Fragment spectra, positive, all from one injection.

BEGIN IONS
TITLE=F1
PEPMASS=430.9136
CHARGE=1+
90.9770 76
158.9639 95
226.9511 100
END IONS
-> Likely inorganic or metal-containing ion. Observed at 1.8 min.

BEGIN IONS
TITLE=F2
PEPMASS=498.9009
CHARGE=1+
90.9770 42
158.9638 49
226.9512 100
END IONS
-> Likely salt cluster ion: C7H3O10F6Na6+. Observed at 1.8 min.

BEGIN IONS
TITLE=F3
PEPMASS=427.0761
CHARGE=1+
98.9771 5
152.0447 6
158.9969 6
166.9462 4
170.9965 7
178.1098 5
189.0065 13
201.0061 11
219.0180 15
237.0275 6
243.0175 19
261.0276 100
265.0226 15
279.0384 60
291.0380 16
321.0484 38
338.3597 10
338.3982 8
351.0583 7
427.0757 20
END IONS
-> Neutral losses: C6H10O5 to 265.0226. Tentative formulas, best first: C19H20N2NaO4S2+ (score 0.11, explains 92%). Observed at 1.9 min.

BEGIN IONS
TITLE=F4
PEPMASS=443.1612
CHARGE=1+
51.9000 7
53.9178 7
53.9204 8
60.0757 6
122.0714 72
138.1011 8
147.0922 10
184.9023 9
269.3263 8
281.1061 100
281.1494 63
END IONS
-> By mass alone: 147.0922 C9H11N2+, 122.0714 C6H8N3+. Observed at 1.9 min.

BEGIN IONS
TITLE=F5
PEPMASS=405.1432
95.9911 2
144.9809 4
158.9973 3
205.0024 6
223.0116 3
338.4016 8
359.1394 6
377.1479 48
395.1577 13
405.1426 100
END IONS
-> Neutral losses: CO to 377.1479, CH2O2 to 359.1394. Tentative formulas, best first: C14H31O9P2+ (score 0.47, explains 62%); C15H25N4O7S+ (score 0.19, explains 68%). Observed at 2.6 min.

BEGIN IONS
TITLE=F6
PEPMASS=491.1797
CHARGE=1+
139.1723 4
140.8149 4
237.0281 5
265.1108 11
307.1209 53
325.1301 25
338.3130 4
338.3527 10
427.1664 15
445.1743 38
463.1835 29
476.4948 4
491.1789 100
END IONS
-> Neutral losses: CO to 463.1835, CH2O2 to 445.1743. Observed at 2.9 min.

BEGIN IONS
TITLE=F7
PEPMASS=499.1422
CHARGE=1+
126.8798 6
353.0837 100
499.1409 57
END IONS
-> The ion is C20H28NaO13+. A better scan would help confirm this. Observed at 3.1 min.
Fragment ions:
- 353.0837 C14H18NaO9+
- 499.1409 C20H28NaO13+ precursor

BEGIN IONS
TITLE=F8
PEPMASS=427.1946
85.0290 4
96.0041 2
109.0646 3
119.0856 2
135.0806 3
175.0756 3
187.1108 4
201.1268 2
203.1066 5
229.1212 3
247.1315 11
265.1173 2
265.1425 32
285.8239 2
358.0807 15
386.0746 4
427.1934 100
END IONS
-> Neutral losses: C6H10O5 to 265.1425, C6H12O6 to 247.1315. By mass alone: 135.0806 C9H11O+, 119.0856 C9H11+, 85.0290 C4H5O2+. Observed at 3.3 min.

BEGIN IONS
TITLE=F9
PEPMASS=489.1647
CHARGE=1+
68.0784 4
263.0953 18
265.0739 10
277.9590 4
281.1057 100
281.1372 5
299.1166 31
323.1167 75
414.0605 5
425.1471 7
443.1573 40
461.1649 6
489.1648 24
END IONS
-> Tentative formulas, best first: C18H33O13S+ (score 0.59, explains 87%). The first would be C18H32O13S as [M+H]+. Assuming C18H33O13S+: assigned ions: 443.1573 C17H31O11S+, 425.1471 C17H29O10S+, 323.1167 C13H23O7S+, 299.1166 C11H23O7S+, 281.1372 C15H21O5+, 281.1057 C11H21O6S+, 265.0739 C10H17O6S+, 263.0953 C11H19O5S+. Observed at 3.6 min.

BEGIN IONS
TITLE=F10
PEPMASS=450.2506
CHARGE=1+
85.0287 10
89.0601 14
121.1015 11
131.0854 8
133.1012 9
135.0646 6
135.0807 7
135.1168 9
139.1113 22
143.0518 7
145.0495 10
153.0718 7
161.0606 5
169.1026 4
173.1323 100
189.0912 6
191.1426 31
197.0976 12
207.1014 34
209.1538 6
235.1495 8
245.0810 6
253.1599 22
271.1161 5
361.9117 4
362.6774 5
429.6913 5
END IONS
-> By mass alone: 173.1323 C13H17+, 135.1168 C10H15+, 135.0807 C9H11O+, 133.1012 C10H13+, 131.0854 C10H11+, 121.1015 C9H13+, 89.0601 C4H9O2+, 85.0287 C4H5O2+. Observed at 3.7 min.

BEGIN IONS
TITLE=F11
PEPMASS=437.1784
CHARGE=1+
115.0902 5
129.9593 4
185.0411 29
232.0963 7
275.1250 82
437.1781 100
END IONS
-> Tentative composition C20H30NaO9+. Observed at 3.8 min.
Fragment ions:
- 275.1250 C14H20NaO4+
- 437.1781 C20H30NaO9+ precursor

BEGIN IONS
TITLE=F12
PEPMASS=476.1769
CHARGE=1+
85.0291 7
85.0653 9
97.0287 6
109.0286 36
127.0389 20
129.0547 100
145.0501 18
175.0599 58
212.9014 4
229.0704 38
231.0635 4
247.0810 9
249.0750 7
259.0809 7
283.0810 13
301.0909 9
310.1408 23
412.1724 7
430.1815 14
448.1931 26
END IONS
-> Ion C20H30NO12+, likely [M+NH4]+ of C20H26O12; structure open. Observed at 3.8 min.
Fragment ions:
- 85.0291 C4H5O2+
- 85.0653 C5H9O+
- 97.0287 C5H5O2+
- 109.0286 C6H5O2+
- 127.0389 C6H7O3+
- 129.0547 C6H9O3+
- 145.0501 C6H9O4+
- 175.0599 C7H11O5+
- 229.0704 C10H13O6+
- 247.0810 C10H15O7+
- 249.0750 C13H13O5+
- 259.0809 C11H15O7+
- 283.0810 C13H15O7+
- 301.0909 C13H17O8+
- 310.1408 C16H22O6+•

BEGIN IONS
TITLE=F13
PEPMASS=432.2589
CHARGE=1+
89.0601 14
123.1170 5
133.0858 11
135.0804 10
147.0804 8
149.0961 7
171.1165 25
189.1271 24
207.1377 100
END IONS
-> Ion C21H38NO8+, likely [M+NH4]+ of C21H34O8; structure open. Observed at 3.9 min.
Fragment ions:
- 89.0601 C4H9O2+
- 123.1170 C9H15+
- 133.0858 C6H13O3+
- 135.0804 C9H11O+
- 147.0804 C10H11O+
- 149.0961 C10H13O+
- 171.1165 C13H15+
- 189.1271 C13H17O+
- 207.1377 C13H19O2+

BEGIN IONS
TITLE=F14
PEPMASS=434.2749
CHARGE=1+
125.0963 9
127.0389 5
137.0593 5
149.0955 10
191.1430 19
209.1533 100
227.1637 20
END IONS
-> Ion C21H40NO8+, likely [M+NH4]+ of C21H36O8; structure open. Observed at 3.9 min.
Fragment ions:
- 125.0963 C8H13O+
- 127.0389 C6H7O3+
- 137.0593 C8H9O2+
- 149.0955 C10H13O+
- 191.1430 C13H19O+
- 209.1533 C13H21O2+
- 227.1637 C13H23O3+

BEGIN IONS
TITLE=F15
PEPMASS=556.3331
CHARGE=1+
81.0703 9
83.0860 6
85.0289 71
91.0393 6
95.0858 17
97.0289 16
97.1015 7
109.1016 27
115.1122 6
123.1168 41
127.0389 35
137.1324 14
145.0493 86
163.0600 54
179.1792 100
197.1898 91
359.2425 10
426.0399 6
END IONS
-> Tentatively CC(CCC1C(C)CC(OC2OC(CO)C(O)C(O)C2O)CC1(C)C)OC1OC(CO)C(O)C(O)C1O or a related isomer (C25H46O12, [M+NH4]+). Observed at 4.0 min.
Fragment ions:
- 81.0703 C6H9+
- 83.0860 C6H11+
- 85.0289 C4H5O2+
- 91.0393 C3H7O3+
- 95.0858 C7H11+
- 97.0289 C5H5O2+
- 97.1015 C7H13+
- 109.1016 C8H13+
- 115.1122 C7H15O+
- 123.1168 C9H15+
- 127.0389 C6H7O3+
- 137.1324 C10H17+
- 145.0493 C6H9O4+
- 163.0600 C6H11O5+
- 179.1792 C13H23+
- 197.1898 C13H25O+
- 359.2425 C19H35O6+

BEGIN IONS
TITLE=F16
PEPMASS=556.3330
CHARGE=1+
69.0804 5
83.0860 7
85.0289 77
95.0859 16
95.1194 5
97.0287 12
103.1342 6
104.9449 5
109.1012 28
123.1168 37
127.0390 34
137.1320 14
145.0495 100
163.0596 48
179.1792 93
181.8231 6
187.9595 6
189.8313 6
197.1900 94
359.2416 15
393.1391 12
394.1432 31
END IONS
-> Tentatively CC(CCC1C(C)CC(OC2OC(CO)C(O)C(O)C2O)CC1(C)C)OC1OC(CO)C(O)C(O)C1O or a related isomer (C25H46O12, [M+NH4]+). Observed at 4.0 min.
Fragment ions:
- 83.0860 C6H11+
- 85.0289 C4H5O2+
- 95.0859 C7H11+
- 97.0287 C5H5O2+
- 109.1012 C8H13+
- 123.1168 C9H15+
- 127.0390 C6H7O3+
- 137.1320 C10H17+
- 145.0495 C6H9O4+
- 163.0596 C6H11O5+
- 179.1792 C13H23+
- 197.1900 C13H25O+
- 359.2416 C19H35O6+

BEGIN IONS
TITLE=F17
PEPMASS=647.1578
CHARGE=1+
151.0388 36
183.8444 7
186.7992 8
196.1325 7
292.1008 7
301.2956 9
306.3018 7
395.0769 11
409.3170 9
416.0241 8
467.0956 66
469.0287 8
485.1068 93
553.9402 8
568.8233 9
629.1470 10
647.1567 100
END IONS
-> Ion C28H32NaO16+, likely [M+Na]+ of C28H32O16; structure open. Observed at 4.1 min.
Fragment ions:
- 151.0388 C8H7O3+
- 395.0769 C21H15O8+
- 467.0956 C22H20NaO10+
- 485.1068 C22H22NaO11+
- 629.1470 C28H30NaO15+ loss of H2O
- 647.1567 C28H32NaO16+ precursor
Structure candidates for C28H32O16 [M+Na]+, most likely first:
- 7-O-glucosylisoscoparin, COc1cc(-c2cc(=O)c3c(O)c(C4OC(CO)C(O)C(O)C4O)c(OC4OC(CO)C(O)C(O)C4O)cc3o2)ccc1O 0.10
- Isoscoparin 2''-O-glucoside, COc1cc(-c2cc(=O)c3c(O)c(C4OC(CO)C(O)C(O)C4OC4OC(CO)C(O)C(O)C4O)c(O)cc3o2)ccc1O 0.03
- something else 0.87

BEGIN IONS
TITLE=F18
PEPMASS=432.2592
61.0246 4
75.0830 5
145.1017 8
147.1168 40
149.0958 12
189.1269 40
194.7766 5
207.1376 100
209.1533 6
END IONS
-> Ion C21H38NO8+, likely [M+NH4]+ of C21H34O8; structure open. Observed at 4.1 min.
Fragment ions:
- 145.1017 C11H13+
- 147.1168 C11H15+
- 149.0958 C10H13O+
- 189.1269 C13H17O+
- 207.1376 C13H19O2+
- 209.1533 C13H21O2+

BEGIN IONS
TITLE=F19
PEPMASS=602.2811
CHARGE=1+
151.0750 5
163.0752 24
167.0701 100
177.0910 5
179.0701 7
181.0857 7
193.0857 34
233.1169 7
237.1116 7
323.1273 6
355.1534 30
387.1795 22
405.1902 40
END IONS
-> Tentatively COc1cc(CC(CO)C(COC2OC(CO)C(O)C(O)C2O)Cc2cc(OC)c(O)c(OC)c2)cc(OC)c1O or a related isomer (C28H40O13, [M+NH4]+). Likely class: Lignan glycosides. Observed at 4.2 min.
Fragment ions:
- 151.0750 C9H11O2+
- 163.0752 C10H11O2+
- 167.0701 C9H11O3+
- 177.0910 C11H13O2+
- 179.0701 C10H11O3+
- 181.0857 C10H13O3+
- 193.0857 C11H13O3+
- 233.1169 C14H17O3+
- 237.1116 C13H17O4+
- 323.1273 C20H19O4+
- 405.1902 C22H29O7+
Structure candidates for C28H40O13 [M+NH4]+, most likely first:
- COc1cc(CC(CO)C(COC2OC(CO)C(O)C(O)C2O)Cc2cc(OC)c(O)c(OC)c2)cc(OC)c1O 0.23
- COCC(Cc1cc(OC)c(O)c(OC)c1)C(COC1OC(CO)C(O)C(O)C1O)Cc1cc(O)c(O)c(OC)c1 0.04
- COc1cc(CC(CO)C(CO)Cc2cc(OC)c(OC3OC(CO)C(O)C(O)C3O)c(OC)c2)cc(OC)c1O 0.03
- something else 0.70

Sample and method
Organism: Haworthiopsis reinwardtii
MS platform: Orbitrap Fusion
Run details: setting: botanical garden, adult live plants; material: leaf
Dataset: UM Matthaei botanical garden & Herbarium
Keywords: Plant peptides
MassIVE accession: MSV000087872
